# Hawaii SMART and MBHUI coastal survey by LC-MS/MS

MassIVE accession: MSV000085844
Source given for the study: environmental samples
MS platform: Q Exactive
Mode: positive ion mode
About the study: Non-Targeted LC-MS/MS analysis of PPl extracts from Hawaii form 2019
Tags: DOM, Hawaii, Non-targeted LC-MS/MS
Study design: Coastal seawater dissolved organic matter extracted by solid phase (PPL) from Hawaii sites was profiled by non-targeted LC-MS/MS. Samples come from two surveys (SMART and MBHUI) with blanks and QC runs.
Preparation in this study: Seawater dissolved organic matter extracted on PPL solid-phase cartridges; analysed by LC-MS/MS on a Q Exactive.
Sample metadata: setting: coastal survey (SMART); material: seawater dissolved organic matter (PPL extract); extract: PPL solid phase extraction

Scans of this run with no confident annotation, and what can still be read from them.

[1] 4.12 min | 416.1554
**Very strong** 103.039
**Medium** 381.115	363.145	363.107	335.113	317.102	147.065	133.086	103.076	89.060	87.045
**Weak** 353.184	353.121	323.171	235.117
Ion C18H26NO10+, likely [M+NH4]+ of C18H22O10; structure open. (p = 0.87).
Peak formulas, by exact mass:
87.045 C4H7O2+
89.060 C4H9O2+
103.039 C4H7O3+
103.076 C5H11O2+
133.086 C6H13O3+
147.065 C6H11O4+
235.117 C10H19O6+
317.102 C17H17O6+ (CH9NO4 lost)
335.113 C17H19O7+ (CH7NO3 lost)
363.107 C18H19O8+ (2 H2O + NH3 lost)

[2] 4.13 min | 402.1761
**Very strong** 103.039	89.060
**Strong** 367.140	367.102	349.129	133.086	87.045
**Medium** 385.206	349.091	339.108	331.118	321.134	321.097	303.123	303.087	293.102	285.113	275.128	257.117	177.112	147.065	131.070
Tentative composition C18H28NO9+. (p = 0.60).
Peak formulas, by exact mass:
87.045 C4H7O2+
89.060 C4H9O2+
103.039 C4H7O3+
131.070 C6H11O3+
133.086 C6H13O3+
147.065 C6H11O4+
177.112 C8H17O4+
257.117 C16H17O3+
275.128 C16H19O4+
285.113 C17H17O4+
293.102 C15H17O6+
303.087 C16H15O6+ (C2H13NO3 lost)
303.123 C17H19O5+ (CH9NO4 lost)
321.097 C16H17O7+ (C2H11NO2 lost)
321.134 C17H21O6+ (CH7NO3 lost)
331.118 C18H19O6+ (H9NO3 lost)
339.108 C16H19O8+ (C2H9NO lost)
349.129 C18H21O7+ (2 H2O + NH3 lost)
367.140 C18H23O8+ (H2O + NH3 lost)

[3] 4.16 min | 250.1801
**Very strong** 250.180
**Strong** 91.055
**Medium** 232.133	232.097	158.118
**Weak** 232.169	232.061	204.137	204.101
Ion C15H24NO2+, likely [M]+ of C15H24NO2; structure open. (p = 0.87).
Structure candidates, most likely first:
C[N+](C)(CCCCCC(=O)O)Cc1ccccc1 as [M]+ (in silico), p=0.21
8-(benzylamino)octanoic acid, O=C(O)CCCCCCCNCc1ccccc1 as [M+H]+, p=0.03
something else, p=0.76
Peak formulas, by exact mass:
91.055 C7H7+
158.118 C8H16NO2+ (C7H8 lost)
250.180 precursor

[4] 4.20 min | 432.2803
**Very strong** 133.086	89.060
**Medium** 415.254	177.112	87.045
[M+NH4]+ of C18H38O10, probably Nonaethylene glycol, OCCOCCOCCOCCOCCOCCOCCOCCOCCO. Class: Organooxygen compounds. (p = 0.88).
Structure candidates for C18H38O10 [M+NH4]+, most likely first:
Nonaethylene glycol, OCCOCCOCCOCCOCCOCCOCCOCCOCCO, p=0.88
something else, p=0.12
Peak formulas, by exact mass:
87.045 C4H7O2+
89.060 C4H9O2+ from *CCOCCO
133.086 C6H13O3+ from *CCOCCOCCO
177.112 C8H17O4+ from *CCOCCOCCOCCO
415.254 C18H39O10+ (NH3 lost)

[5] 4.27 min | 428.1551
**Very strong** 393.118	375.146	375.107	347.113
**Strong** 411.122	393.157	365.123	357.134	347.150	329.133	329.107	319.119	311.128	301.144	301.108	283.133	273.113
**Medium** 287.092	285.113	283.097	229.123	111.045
Ion C19H26NO10+, likely [M+NH4]+ of C19H22O10; structure open. (p = 0.90).
Peak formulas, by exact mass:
111.045 C6H7O2+
229.123 C15H17O2+
273.113 C16H17O4+
283.097 C17H15O4+
283.133 C18H19O3+
285.113 C17H17O4+
287.092 C16H15O5+
301.108 C17H17O5+
301.144 C18H21O4+
319.119 C17H19O6+
347.113 C18H19O7+ (CH7NO3 lost)
365.123 C18H21O8+ (CH5NO2 lost)
375.107 C19H19O8+ (2 H2O + NH3 lost)
393.118 C19H21O9+ (H2O + NH3 lost)

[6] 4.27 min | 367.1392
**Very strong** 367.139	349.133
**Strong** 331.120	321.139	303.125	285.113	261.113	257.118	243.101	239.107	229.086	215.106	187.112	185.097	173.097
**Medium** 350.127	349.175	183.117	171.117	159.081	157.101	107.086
Ion C18H23O8+, likely [M+H]+ of C18H22O8; structure open. (p = 0.94).
Peak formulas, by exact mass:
107.086 C8H11+
157.101 C12H13+
159.081 C11H11O+
171.117 C13H15+
173.097 C12H13O+
183.117 C14H15+
185.097 C13H13O+
187.112 C13H15O+
229.086 C14H13O3+
239.107 C16H15O2+
257.118 C16H17O3+
261.113 C15H17O4+
285.113 C17H17O4+ (CH6O4 lost)
331.120 C18H19O6+ (2 H2O lost)
367.139 precursor

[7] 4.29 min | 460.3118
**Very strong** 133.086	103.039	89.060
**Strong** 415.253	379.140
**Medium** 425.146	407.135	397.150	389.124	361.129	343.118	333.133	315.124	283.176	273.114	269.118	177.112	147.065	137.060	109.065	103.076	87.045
Ion C20H46NO10+, likely [M+NH4]+ of C20H42O10; structure open. Class: Organooxygen compounds. (p = 0.89).
Peak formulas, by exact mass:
87.045 C4H7O2+
89.060 C4H9O2+
103.039 C4H7O3+
103.076 C5H11O2+
109.065 C7H9O+
133.086 C6H13O3+
137.060 C8H9O2+
147.065 C6H11O4+
177.112 C8H17O4+
283.176 C12H27O7+

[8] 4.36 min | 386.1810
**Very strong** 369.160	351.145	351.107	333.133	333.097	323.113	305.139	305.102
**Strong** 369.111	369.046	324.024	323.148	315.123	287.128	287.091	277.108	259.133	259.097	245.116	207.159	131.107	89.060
Ion C18H28NO8+, likely [M+NH4]+ of C18H24O8; structure open. (p = 0.93).
Peak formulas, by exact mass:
89.060 C4H9O2+
131.107 C7H15O2+
207.159 C10H23O4+
259.097 C15H15O4+
259.133 C16H19O3+
277.108 C15H17O5+
287.091 C16H15O5+ (C2H13NO3 lost)
287.128 C17H19O4+ (CH9NO4 lost)
305.102 C16H17O6+ (C2H11NO2 lost)
305.139 C17H21O5+ (CH7NO3 lost)
315.123 C18H19O5+ (H9NO3 lost)
323.113 C16H19O7+ (C2H9NO lost)
333.133 C18H21O6+ (2 H2O + NH3 lost)
351.145 C18H23O7+ (H2O + NH3 lost)

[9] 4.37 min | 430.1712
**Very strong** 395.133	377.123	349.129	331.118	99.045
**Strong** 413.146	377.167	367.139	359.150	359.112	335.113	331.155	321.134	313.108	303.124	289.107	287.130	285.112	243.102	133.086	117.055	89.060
Ion C19H28NO10+, likely [M+NH4]+ of C19H24O10; structure open. (p = 0.95).
Peak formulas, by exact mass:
89.060 C4H9O2+
99.045 C5H7O2+
117.055 C5H9O3+
133.086 C6H13O3+
285.112 C17H17O4+
287.130 C17H19O4+
289.107 C16H17O5+
303.124 C17H19O5+
313.108 C18H17O5+
321.134 C17H21O6+
331.118 C18H19O6+ (CH9NO4 lost)
335.113 C17H19O7+ (C2H9NO3 lost)
349.129 C18H21O7+ (CH7NO3 lost)
359.112 C19H19O7+ (H9NO3 lost)
367.139 C18H23O8+ (CH5NO2 lost)
377.123 C19H21O8+ (2 H2O + NH3 lost)
413.146 C19H25O10+ (NH3 lost)

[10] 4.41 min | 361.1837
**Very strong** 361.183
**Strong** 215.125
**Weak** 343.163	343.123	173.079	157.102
Tentative composition C15H30NaO8+. Another ion of the same compound would help confirm this. (p = 0.65).
Peak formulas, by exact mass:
157.102 C12H13+
173.079 C6H14NaO4+
215.125 C9H20NaO4+
361.183 precursor

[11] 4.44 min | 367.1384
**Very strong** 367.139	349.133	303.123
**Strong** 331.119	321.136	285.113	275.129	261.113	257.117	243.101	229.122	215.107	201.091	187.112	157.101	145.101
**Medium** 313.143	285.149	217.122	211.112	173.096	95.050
Ion C18H23O8+, likely [M+H]+ of C18H22O8; structure open. (p = 0.86).
Peak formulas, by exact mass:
95.050 C6H7O+
145.101 C11H13+
157.101 C12H13+
173.096 C12H13O+
187.112 C13H15O+
201.091 C13H13O2+
211.112 C15H15O+
215.107 C14H15O2+
217.122 C14H17O2+
229.122 C15H17O2+
257.117 C16H17O3+
261.113 C15H17O4+
275.129 C16H19O4+ (C2H4O4 lost)
285.113 C17H17O4+ (CH6O4 lost)
303.123 C17H19O5+ (CH2O2 + H2O lost)
331.119 C18H19O6+ (2 H2O lost)
367.139 precursor

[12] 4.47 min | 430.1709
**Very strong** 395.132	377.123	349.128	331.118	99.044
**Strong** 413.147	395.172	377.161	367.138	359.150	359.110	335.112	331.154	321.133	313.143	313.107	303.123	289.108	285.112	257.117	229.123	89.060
Ion C19H28NO10+, likely [M+NH4]+ of C19H24O10; structure open. (p = 0.96).
Peak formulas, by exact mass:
89.060 C4H9O2+
99.044 C5H7O2+
229.123 C15H17O2+
285.112 C17H17O4+
289.108 C16H17O5+
303.123 C17H19O5+
313.107 C18H17O5+
331.118 C18H19O6+ (CH9NO4 lost)
349.128 C18H21O7+ (CH7NO3 lost)
413.147 C19H25O10+ (NH3 lost)

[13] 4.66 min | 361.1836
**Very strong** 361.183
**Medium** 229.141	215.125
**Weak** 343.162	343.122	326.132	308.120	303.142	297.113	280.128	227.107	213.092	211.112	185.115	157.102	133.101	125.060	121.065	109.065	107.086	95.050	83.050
Tentative composition C15H30NaO8+. (p = 0.53).
Peak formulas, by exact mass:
83.050 C5H7O+
95.050 C6H7O+
107.086 C8H11+
109.065 C7H9O+
121.065 C8H9O+
125.060 C7H9O2+
133.101 C10H13+
157.102 C12H13+
185.115 C8H18NaO3+
215.125 C9H20NaO4+
229.141 C10H22NaO4+
303.142 C12H24NaO7+ (C3H6O lost)
361.183 precursor

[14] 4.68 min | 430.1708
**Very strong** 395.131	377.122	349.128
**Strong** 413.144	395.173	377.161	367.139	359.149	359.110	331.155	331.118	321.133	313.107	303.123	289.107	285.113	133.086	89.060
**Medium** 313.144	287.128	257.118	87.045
Ion C19H28NO10+, likely [M+NH4]+ of C19H24O10; structure open. (p = 0.95).
Peak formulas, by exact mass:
87.045 C4H7O2+
89.060 C4H9O2+
133.086 C6H13O3+
257.118 C16H17O3+
285.113 C17H17O4+
287.128 C17H19O4+
289.107 C16H17O5+
303.123 C17H19O5+
313.107 C18H17O5+
321.133 C17H21O6+
331.118 C18H19O6+ (CH9NO4 lost)
349.128 C18H21O7+ (CH7NO3 lost)
367.139 C18H23O8+ (CH5NO2 lost)
413.144 C19H25O10+ (NH3 lost)

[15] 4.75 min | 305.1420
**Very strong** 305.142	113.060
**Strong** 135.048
Tentative composition C14H25O5S+. (p = 0.76).
Peak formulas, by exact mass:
113.060 C6H9O2+
135.048 C5H11O2S+
305.142 precursor

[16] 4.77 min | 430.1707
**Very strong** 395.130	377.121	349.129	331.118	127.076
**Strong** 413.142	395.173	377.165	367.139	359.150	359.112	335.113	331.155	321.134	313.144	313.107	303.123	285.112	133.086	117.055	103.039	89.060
Ion C19H28NO10+, likely [M+NH4]+ of C19H24O10; structure open. (p = 0.97).
Peak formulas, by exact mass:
89.060 C4H9O2+
103.039 C4H7O3+
117.055 C5H9O3+
127.076 C7H11O2+
133.086 C6H13O3+
285.112 C17H17O4+
303.123 C17H19O5+
313.107 C18H17O5+
321.134 C17H21O6+
331.118 C18H19O6+ (CH9NO4 lost)
335.113 C17H19O7+ (C2H9NO3 lost)
349.129 C18H21O7+ (CH7NO3 lost)
359.112 C19H19O7+ (H9NO3 lost)
367.139 C18H23O8+ (CH5NO2 lost)

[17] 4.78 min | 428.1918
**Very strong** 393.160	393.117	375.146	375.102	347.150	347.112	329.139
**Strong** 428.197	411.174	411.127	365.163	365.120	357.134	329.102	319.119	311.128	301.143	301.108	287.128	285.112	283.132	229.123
Ion C20H30NO9+, likely [M+NH4]+ of C20H26O9; structure open. (p = 0.96).
Peak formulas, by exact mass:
229.123 C15H17O2+
285.112 C17H17O4+
287.128 C17H19O4+
301.108 C17H17O5+
301.143 C18H21O4+
311.128 C19H19O4+
319.119 C17H19O6+
329.102 C18H17O6+ (C2H13NO3 lost)
329.139 C19H21O5+ (CH9NO4 lost)
347.150 C19H23O6+ (CH7NO3 lost)
357.134 C20H21O6+ (H9NO3 lost)
375.146 C20H23O7+ (2 H2O + NH3 lost)
428.197 precursor

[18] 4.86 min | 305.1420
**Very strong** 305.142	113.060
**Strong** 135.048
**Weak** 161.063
Tentative composition C14H25O5S+. (p = 0.76).
Peak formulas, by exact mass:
113.060 C6H9O2+
135.048 C5H11O2S+
161.063 C7H13O2S+
305.142 precursor

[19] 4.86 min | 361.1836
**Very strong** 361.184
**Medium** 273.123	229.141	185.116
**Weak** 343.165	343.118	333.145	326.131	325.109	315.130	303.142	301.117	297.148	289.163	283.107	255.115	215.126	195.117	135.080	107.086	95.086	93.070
Tentative composition C15H30NaO8+. (p = 0.59).
Peak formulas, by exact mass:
93.070 C7H9+
95.086 C7H11+
107.086 C8H11+
135.080 C9H11O+
185.116 C8H18NaO3+
195.117 C15H15+
215.126 C9H20NaO4+
229.141 C10H22NaO4+
289.163 C12H26NaO6+ (C3H4O2 lost)
303.142 C12H24NaO7+ (C3H6O lost)
361.184 precursor

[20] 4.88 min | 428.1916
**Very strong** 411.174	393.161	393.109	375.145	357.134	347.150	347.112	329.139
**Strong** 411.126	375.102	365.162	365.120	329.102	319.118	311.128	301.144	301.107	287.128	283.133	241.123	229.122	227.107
Ion C20H30NO9+, likely [M+NH4]+ of C20H26O9; structure open. (p = 0.95).
Peak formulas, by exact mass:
227.107 C15H15O2+
229.122 C15H17O2+
283.133 C18H19O3+
287.128 C17H19O4+
301.107 C17H17O5+
301.144 C18H21O4+
311.128 C19H19O4+
319.118 C17H19O6+
329.102 C18H17O6+ (C2H13NO3 lost)
329.139 C19H21O5+ (CH9NO4 lost)
347.112 C18H19O7+ (C2H11NO2 lost)
347.150 C19H23O6+ (CH7NO3 lost)
357.134 C20H21O6+ (H9NO3 lost)
375.145 C20H23O7+ (2 H2O + NH3 lost)

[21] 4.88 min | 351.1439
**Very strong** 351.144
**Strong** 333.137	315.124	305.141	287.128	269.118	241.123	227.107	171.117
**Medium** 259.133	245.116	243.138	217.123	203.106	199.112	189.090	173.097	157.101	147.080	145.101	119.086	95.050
Ion C18H23O7+, likely [M+H]+ of C18H22O7; structure open. (p = 0.87).
Peak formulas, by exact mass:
95.050 C6H7O+
119.086 C9H11+
145.101 C11H13+
147.080 C10H11O+
157.101 C12H13+
171.117 C13H15+
173.097 C12H13O+
199.112 C14H15O+
203.106 C13H15O2+
217.123 C14H17O2+
227.107 C15H15O2+
241.123 C16H17O2+
243.138 C16H19O2+
269.118 C17H17O3+ (CH6O4 lost)
287.128 C17H19O4+ (CH2O2 + H2O lost)
315.124 C18H19O5+ (2 H2O lost)
351.144 precursor

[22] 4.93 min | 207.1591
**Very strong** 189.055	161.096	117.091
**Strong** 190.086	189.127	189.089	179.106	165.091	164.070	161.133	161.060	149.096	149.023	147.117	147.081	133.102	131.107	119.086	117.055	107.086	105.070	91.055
The ion is C10H23O4+. A better scan would help confirm this.
